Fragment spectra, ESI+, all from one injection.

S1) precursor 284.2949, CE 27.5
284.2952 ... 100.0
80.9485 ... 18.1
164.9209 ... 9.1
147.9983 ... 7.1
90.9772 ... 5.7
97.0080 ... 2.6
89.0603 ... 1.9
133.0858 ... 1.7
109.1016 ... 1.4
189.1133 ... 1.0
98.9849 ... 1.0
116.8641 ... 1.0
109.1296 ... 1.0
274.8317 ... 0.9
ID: No confident formula. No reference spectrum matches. The spectrum may be mixed. Retention time: 6.5 min.

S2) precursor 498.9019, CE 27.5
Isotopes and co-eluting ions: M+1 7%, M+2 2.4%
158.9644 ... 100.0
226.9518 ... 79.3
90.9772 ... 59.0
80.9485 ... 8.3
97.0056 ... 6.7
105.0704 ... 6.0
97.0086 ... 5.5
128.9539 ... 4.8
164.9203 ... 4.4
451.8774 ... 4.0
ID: Probably not a sample metabolite as such: salt cluster ion, C7H3O10F6Na6+. Confidence 0.96. Retention time: 6.8 min.

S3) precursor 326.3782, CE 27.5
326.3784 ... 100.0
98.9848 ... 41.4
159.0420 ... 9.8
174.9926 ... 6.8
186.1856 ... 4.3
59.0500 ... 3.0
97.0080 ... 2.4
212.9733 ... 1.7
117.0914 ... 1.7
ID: Ion formula probably C22H48N+. The call may need more than this one scan. The spectrum may be mixed. Retention time: 6.8 min.

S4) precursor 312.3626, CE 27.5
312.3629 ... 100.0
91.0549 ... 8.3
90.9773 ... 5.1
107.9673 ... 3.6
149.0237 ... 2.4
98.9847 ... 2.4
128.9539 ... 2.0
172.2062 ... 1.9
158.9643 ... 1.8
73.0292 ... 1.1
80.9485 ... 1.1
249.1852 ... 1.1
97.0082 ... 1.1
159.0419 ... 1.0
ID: Low-mass fragments fit 172.2062 C11H26N+, 91.0549 C7H7+, 73.0292 C3H5O2+. Often a marker: 91.0549 (benzyl or tropylium); isomers are possible. No confident formula. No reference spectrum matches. The spectrum may be mixed. Retention time: 6.7 min.

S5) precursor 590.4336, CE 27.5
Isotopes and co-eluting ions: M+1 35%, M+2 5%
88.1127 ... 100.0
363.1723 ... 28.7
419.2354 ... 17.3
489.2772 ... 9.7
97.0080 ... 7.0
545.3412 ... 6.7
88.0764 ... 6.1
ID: Low-mass fragments fit 88.1127 C5H14N+, 88.0764 C4H10NO+. Ranked ion formulas (unconfirmed): C35H61NO4P+ 0.40. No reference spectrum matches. Retention time: 6.5 min.

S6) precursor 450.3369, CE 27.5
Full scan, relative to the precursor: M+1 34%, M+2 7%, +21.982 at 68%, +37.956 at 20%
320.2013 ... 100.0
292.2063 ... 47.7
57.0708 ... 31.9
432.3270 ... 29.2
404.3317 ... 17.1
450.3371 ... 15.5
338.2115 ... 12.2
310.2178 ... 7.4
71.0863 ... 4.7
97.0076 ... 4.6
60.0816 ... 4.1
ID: Precursor loses H2O to 432.3270, CH2O2 to 404.3317. No confident formula. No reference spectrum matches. Retention time: 6.5 min.

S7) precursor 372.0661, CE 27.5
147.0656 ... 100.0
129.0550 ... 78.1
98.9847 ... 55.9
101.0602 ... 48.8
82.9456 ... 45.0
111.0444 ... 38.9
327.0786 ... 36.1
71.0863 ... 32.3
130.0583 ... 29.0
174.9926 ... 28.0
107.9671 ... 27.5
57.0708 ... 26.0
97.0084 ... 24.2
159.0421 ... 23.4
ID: Low-mass fragments fit 147.0656 C6H11O4+, 129.0550 C6H9O3+, 111.0444 C6H7O2+, 101.0602 C5H9O2+, 71.0863 C5H11+. No confident formula. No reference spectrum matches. The spectrum may be mixed. Retention time: 6.5 min.

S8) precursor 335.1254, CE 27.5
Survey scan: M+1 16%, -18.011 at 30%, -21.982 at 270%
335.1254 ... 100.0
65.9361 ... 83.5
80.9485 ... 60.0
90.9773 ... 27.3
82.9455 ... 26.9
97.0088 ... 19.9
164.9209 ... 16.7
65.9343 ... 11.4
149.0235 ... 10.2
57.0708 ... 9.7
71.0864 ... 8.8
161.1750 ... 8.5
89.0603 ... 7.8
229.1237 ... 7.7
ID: Composition C19H20NaO4+; not identified further. Another ion of the same compound would help confirm this. Much of the strong signal is not assigned to this ion. Retention time: 6.6 min.

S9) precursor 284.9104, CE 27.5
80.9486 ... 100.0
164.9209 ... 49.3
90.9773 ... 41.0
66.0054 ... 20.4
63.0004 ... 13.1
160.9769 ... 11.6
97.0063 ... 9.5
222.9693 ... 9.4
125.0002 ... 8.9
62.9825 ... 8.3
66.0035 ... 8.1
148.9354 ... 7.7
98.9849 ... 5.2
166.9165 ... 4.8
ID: Likely inorganic or metal-containing ion. Confidence 0.80. The spectrum may be mixed. Retention time: 6.9 min.

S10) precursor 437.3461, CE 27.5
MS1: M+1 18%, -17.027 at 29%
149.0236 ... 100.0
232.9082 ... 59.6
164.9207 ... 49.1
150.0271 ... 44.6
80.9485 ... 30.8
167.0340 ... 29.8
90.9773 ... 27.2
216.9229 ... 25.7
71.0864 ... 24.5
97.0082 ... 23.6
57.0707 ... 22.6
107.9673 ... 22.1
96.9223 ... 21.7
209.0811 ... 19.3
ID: Composition C26H46NO4+; not identified further. The selected precursor is its M+1 isotope peak. Retention time: 6.8 min.

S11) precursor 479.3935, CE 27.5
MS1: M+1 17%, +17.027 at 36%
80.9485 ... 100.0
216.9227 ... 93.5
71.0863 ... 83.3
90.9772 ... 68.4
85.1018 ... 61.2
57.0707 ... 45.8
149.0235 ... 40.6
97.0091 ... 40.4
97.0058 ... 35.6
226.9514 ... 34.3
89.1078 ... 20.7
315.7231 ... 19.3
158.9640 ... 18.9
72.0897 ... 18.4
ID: Ion formula probably C29H52NO4+. The selected precursor is its M+1 isotope peak. Retention time: 6.6 min.

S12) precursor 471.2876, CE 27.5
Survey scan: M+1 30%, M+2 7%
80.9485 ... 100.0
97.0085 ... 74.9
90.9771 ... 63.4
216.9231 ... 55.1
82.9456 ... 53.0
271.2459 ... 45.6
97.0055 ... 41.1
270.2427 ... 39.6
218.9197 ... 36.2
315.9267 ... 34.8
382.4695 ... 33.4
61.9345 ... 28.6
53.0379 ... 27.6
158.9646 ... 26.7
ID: Composition C27H44KO4+; not identified further. Another ion of the same compound would help confirm this. Much of the strong signal is not assigned to this ion. Retention time: 6.7 min.

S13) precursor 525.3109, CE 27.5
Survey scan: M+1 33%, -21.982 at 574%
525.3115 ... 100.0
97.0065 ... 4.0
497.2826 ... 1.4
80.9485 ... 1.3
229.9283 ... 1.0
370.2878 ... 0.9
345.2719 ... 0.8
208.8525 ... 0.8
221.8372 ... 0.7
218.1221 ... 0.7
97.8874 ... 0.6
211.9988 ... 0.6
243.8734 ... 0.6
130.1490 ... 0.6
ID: Composition C30H47NaO4P+; not identified further. Another ion of the same compound would help confirm this. Retention time: 6.5 min.

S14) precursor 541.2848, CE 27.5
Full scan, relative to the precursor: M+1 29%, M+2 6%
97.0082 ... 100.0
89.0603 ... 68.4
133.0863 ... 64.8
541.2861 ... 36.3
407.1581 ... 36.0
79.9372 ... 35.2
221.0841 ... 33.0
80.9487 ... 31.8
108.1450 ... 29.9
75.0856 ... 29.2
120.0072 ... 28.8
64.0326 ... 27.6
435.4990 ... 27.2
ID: Composition C30H47KO4P+; not identified further. Another ion of the same compound would help confirm this. Much of the strong signal is not assigned to this ion. Retention time: 6.5 min.

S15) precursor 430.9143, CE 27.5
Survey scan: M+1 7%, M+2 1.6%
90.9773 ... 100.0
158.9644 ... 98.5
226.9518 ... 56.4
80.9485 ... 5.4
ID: Probably not a sample metabolite as such: salt cluster ion, C6H6O12Na7+. Confidence 0.84. Retention time: 6.7 min.

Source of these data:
Species: Homo sapiens
Acquired on: Thermo Q Exactive Orbitrap
Treatment: adipogenic differentiation cocktail
Method: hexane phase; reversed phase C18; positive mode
Material: Adipocyte spheroids
Extract: hexane phase
Time: day 19
Strain: TERT-hWA
Project: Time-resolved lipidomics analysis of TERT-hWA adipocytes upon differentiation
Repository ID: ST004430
